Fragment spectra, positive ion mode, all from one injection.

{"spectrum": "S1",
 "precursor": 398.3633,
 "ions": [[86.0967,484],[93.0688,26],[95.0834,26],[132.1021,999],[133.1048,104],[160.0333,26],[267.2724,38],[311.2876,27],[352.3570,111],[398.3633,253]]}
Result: Mass differences fit CH2O2 to 352.3570. [M+H]+ of C24H47NO3; a weak lead is 4-methyl-2-(octadecanoylamino)pentanoic acid, CCCCCCCCCCCCCCCCCC(=O)NC(CC(C)C)C(=O)O or something close to it. A better scan would help confirm this. (p = 0.51). Eluted at 8.0 min.
Chance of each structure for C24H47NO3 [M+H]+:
  0.18 4-methyl-2-(octadecanoylamino)pentanoic acid, CCCCCCCCCCCCCCCCCC(=O)NC(CC(C)C)C(=O)O
  0.82 not listed

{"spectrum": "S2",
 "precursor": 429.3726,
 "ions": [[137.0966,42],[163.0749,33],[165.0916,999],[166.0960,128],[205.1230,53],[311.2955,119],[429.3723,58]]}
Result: Fragment formulas: 311.2955 C20H39O2+, 205.1230 C13H17O2+, 165.0916 C10H13O2+, 137.0966 C9H13O+. C29H49O2+; most likely C29H48O2 as [M+H]+. No structure assigned. Class: Prenol lipids. (p = 0.84). Eluted at 8.0 min.
Chance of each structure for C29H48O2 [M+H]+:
  0.19 Cc1c(C)c2c(c(C)c1O)CCC(C)(C=CCC(C)CCCC(C)CCCC(C)C)O2
  0.05 Cc1c(C)c2c(c(C)c1O)CCC(C)(CCCC(C)CCCC(C)CCC1CC1C)O2
  0.04 C=C(C)C(CCC(C)CCCC(C)C)CCC1(C)CCc2c(C)c(O)c(C)c(C)c2O1
  0.03 CCCCCCCCCCCCCC=CCC1(C)CCc2c(C)c(O)c(C)c(C)c2O1
  0.69 not listed

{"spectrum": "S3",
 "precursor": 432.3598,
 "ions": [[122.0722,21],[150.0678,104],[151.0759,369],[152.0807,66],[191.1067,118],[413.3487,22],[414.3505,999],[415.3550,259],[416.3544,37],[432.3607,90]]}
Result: Best ion formula, uncertain: C26H46N3O2+. A better scan would help confirm this. Eluted at 7.8 min.

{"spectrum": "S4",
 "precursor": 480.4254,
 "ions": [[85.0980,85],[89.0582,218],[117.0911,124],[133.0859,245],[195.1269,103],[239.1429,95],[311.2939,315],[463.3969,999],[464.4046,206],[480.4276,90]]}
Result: Mass differences fit NH3 to 463.3969. Best ion formula, uncertain: C26H58NO6+. Eluted at 7.9 min.

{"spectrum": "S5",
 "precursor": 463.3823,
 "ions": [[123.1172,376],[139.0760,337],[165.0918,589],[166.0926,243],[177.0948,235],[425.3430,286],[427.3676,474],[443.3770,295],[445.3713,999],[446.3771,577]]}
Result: Mass differences fit H2O to 445.3713. Fragments with one fitting formula: 139.0760 C8H11O2+, 123.1172 C9H15+. No confident formula. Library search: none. Eluted at 7.8 min.

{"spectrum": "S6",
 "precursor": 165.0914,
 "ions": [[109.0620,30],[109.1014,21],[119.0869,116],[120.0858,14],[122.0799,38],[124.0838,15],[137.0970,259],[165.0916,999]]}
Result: Mass differences fit CO to 137.0970. C10H13O2+; most likely C10H12O2 as [M+H]+. No structure assigned. A better scan would help confirm this. (p = 0.89). Eluted at 8.1 min.
Chance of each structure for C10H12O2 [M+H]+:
  0.16 Thymoquinone, CC1=CC(=O)C(C(C)C)=CC1=O
  0.04 (2,3,5-trimethylphenyl) formate, Cc1cc(C)c(C)c(OC=O)c1
  0.03 3,6-diethylcyclohexa-3,5-diene-1,2-dione, CCC1=CC=C(CC)C(=O)C1=O
  0.77 not listed

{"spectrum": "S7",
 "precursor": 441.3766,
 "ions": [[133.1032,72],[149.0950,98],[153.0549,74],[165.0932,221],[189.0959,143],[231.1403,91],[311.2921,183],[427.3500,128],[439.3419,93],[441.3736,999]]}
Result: Fragments with one fitting formula: 153.0549 C8H9O3+. No confident formula. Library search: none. Eluted at 8.1 min.

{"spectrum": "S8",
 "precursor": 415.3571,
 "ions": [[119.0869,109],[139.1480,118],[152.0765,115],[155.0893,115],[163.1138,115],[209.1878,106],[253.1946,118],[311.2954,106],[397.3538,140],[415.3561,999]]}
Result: Best ion formula, uncertain: C28H47O2+. A better scan would help confirm this. Eluted at 8.3 min.

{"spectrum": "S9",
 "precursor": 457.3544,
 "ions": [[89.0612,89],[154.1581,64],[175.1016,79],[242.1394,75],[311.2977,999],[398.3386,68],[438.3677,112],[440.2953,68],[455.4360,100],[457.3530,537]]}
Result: Best ion formula, uncertain: C26H49O6+. A better scan would help confirm this. Some main peaks are unassigned, so the spectrum may be mixed. Eluted at 8.1 min.

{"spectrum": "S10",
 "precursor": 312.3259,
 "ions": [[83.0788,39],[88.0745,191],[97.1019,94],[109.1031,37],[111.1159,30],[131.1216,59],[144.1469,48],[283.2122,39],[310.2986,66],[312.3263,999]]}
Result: Best ion formula, uncertain: C20H42NO+. A better scan would help confirm this. Eluted at 8.1 min.

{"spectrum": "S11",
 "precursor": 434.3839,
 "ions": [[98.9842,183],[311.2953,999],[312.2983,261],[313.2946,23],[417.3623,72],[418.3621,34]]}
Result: The ion is C24H52NO5+. Some main peaks are unassigned, so the spectrum may be mixed. Eluted at 8.2 min.

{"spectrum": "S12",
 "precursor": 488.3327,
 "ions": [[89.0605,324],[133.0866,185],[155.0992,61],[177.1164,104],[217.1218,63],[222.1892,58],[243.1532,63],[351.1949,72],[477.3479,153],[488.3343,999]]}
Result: Best ion formula, uncertain: C27H47NNaO5+. Another ion of the same compound would help confirm this. Eluted at 8.3 min.

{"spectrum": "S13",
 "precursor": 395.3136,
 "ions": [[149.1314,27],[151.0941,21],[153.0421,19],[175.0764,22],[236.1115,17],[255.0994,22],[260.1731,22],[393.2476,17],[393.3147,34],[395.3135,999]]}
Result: Best ion formula, uncertain: C22H44NaO4+. Another ion of the same compound would help confirm this. Eluted at 8.2 min.

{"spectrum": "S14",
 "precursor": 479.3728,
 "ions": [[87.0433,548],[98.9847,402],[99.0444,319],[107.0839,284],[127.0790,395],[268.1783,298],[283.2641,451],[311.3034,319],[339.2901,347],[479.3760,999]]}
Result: Fragment formulas: 339.2901 C21H39O3+, 283.2641 C18H35O2+, 99.0444 C5H7O2+, 87.0433 C4H7O2+. Best ion formula, uncertain: C29H51O5+. Some main peaks are unassigned, so the spectrum may be mixed. Eluted at 8.3 min.

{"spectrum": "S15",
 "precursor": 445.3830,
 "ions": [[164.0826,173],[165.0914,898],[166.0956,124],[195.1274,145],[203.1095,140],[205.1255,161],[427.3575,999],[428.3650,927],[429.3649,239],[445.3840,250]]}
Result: Fragments with one fitting formula: 165.0914 C10H13O2+. No confident formula. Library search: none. Eluted at 8.0 min.

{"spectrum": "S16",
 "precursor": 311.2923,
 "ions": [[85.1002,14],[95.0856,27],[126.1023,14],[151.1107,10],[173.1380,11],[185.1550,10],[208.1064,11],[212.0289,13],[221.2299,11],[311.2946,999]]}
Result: Fragments with one fitting formula: 126.1023 C6H12N3+, 95.0856 C7H11+. No confident formula. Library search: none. Eluted at 8.1 min.

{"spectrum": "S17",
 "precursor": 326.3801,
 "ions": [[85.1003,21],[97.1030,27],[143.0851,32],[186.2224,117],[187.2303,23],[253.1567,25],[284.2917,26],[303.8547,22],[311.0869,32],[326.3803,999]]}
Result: No confident formula. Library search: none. Eluted at 8.3 min.

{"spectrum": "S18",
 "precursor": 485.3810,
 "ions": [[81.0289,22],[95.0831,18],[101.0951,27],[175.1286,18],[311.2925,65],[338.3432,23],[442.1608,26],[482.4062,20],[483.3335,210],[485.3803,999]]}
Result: Best ion formula, uncertain: C26H54NaO6+. Another ion of the same compound would help confirm this. Eluted at 8.0 min.

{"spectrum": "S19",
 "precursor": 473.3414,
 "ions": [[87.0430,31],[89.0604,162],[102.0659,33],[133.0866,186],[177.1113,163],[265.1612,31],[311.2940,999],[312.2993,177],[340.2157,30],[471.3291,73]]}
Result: Fragments with one fitting formula: 133.0866 C6H13O3+, 89.0604 C4H9O2+. Possible markers: 133.0866 (polyethylene glycol unit), 89.0604 (polyethylene glycol unit). No confident formula. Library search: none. Eluted at 7.9 min.

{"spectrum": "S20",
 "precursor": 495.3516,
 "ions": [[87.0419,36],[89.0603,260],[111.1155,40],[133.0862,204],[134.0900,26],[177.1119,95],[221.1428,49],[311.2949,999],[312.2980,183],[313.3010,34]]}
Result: Fragments with one fitting formula: 133.0862 C6H13O3+, 89.0603 C4H9O2+. Possible markers: 133.0862 (polyethylene glycol unit), 89.0603 (polyethylene glycol unit). Candidate ion formulas, none certain: C25H51O9+, score 0.11. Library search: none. Eluted at 7.9 min.

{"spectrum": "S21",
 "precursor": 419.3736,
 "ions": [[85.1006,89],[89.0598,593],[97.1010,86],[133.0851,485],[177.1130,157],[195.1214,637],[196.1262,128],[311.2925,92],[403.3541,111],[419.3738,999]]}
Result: C24H51O5+; most likely C24H50O5 as [M+H]+. No structure assigned. A better scan would help confirm this. (p = 0.85). Eluted at 8.0 min.
Chance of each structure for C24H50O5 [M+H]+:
  0.31 2-[2-[2-(2-hexadecoxyethoxy)ethoxy]ethoxy]ethanol, CCCCCCCCCCCCCCCCOCCOCCOCCOCCO
  0.03 1-[2-[2-[2-(2-hexoxyethoxy)ethoxy]ethoxy]ethoxy]decane, CCCCCCCCCCOCCOCCOCCOCCOCCCCCC
  0.03 1-[2-[2-[2-(2-octoxyethoxy)ethoxy]ethoxy]ethoxy]octane, CCCCCCCCOCCOCCOCCOCCOCCCCCCCC
  0.63 not listed

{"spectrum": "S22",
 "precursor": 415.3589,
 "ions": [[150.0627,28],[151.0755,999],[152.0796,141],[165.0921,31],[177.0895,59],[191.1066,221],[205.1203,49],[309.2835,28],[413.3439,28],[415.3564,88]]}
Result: Best ion formula, uncertain: C28H47O2+. A better scan would help confirm this. (p = 0.81). Eluted at 7.8 min.

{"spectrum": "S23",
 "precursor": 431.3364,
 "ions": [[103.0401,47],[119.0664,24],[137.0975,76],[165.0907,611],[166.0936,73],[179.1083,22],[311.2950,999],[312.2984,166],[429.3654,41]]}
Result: The ion is C24H47O6+. A better scan would help confirm this. (p = 0.94). Eluted at 8.0 min.

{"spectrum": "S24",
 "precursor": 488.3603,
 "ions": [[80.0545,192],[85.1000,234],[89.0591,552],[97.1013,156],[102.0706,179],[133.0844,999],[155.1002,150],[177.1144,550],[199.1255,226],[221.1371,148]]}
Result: Best ion formula, uncertain: C26H50NO7+. A better scan would help confirm this. Eluted at 8.2 min.

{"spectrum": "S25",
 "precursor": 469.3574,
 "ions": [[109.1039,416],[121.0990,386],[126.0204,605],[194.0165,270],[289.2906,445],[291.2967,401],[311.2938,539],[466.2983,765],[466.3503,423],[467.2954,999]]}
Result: No confident formula. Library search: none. Eluted at 7.9 min.

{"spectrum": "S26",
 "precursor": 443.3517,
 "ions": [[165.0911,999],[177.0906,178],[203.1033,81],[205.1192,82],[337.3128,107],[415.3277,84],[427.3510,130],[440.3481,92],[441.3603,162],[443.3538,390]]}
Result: Main product ions: 177.0906 C11H13O2+, 165.0911 C10H13O2+. Best ion formula, uncertain: C29H47O3+. Class: Prenol lipids. (p = 0.87). Eluted at 8.2 min.
Chance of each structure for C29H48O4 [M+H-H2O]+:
  0.10 13'-carboxy-alpha-tocopherol, Cc1c(C)c2c(c(C)c1O)CCC(C)(CCCC(C)CCCC(C)CCCC(C)C(=O)O)O2
  0.90 not listed

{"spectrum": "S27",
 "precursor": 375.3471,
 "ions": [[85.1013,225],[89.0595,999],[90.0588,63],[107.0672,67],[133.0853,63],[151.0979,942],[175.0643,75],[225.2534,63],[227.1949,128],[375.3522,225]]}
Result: [M+H]+ of C22H46O4; a weak lead is 2-[2-(2-hexadecoxyethoxy)ethoxy]ethanol, CCCCCCCCCCCCCCCCOCCOCCOCCO or something close to it. Class: Organooxygen compounds. A better scan would help confirm this. (p = 0.66). Eluted at 8.0 min.
Chance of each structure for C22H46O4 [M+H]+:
  0.66 2-[2-(2-hexadecoxyethoxy)ethoxy]ethanol, CCCCCCCCCCCCCCCCOCCOCCOCCO
  0.34 not listed

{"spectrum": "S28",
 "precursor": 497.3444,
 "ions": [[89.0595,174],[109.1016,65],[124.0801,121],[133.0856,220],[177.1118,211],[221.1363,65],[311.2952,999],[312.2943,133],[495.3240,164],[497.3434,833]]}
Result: Best ion formula, uncertain: C26H50NaO7+. (p = 0.57). Eluted at 7.9 min.

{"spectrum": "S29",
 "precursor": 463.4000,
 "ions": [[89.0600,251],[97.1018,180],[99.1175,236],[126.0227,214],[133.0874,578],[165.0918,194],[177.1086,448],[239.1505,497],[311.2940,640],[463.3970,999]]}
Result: Peaks explained: 165.0918 C10H13O2+, 99.1175 C7H15+, 97.1018 C7H13+. C26H55O6+; most likely C26H54O6 as [M+H]+. No structure assigned. Eluted at 7.9 min.

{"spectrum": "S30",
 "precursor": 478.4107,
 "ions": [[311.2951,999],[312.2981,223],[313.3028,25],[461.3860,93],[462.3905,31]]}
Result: The ion is C26H56NO6+. Some main peaks are unassigned, so the spectrum may be mixed. Eluted at 8.2 min.

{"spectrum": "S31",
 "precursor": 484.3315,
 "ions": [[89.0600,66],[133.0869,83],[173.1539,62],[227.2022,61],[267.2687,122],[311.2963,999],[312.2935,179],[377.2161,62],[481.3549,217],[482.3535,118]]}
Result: Fragments with one fitting formula: 173.1539 C10H21O2+, 89.0600 C4H9O2+. No confident formula. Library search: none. Eluted at 7.9 min.

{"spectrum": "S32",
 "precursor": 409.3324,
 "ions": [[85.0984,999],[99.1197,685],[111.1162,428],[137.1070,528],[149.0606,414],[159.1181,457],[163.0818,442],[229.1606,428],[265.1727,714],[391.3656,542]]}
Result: Best ion formula, uncertain: C25H45O4+. A better scan would help confirm this. Some main peaks are unassigned, so the spectrum may be mixed. Eluted at 7.8 min.

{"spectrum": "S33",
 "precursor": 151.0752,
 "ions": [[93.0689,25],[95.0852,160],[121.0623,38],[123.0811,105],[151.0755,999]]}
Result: Mass differences fit CO to 123.0811. Fragments: 123.0811 C8H11O+, 95.0852 C7H11+. C9H11O2+; most likely C9H10O2 as [M+H]+. No structure assigned. (p = 0.87). Eluted at 7.8 min.
Chance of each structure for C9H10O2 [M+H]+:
  0.08 1-ethenylbicyclo[2.2.1]heptane-2,5-dione, C=CC12CC(=O)C(CC1=O)C2
  0.04 4,11-dioxatricyclo[6.2.1.02,7]undeca-6,9-diene, C1=CC2OC1C1=CCOCC12
  0.04 3,3-dimethyl-6-oxocyclohexa-1,4-diene-1-carbaldehyde, CC1(C)C=CC(=O)C(C=O)=C1
  0.84 not listed

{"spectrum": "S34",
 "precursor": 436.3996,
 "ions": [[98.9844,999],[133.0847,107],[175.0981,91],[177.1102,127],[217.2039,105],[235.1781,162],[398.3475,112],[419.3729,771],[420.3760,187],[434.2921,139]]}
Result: Mass differences fit NH3 to 419.3729. Best ion formula, uncertain: C24H54NO5+. Some main peaks are unassigned, so the spectrum may be mixed. Eluted at 7.9 min.

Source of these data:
Species: Homo sapiens
Instrument: maXis
Study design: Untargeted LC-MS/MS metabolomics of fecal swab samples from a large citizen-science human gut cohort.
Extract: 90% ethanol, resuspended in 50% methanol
Clinical group: healthy
Material: feces
Project: AmericanGut3K dataset
Tags: Fecal
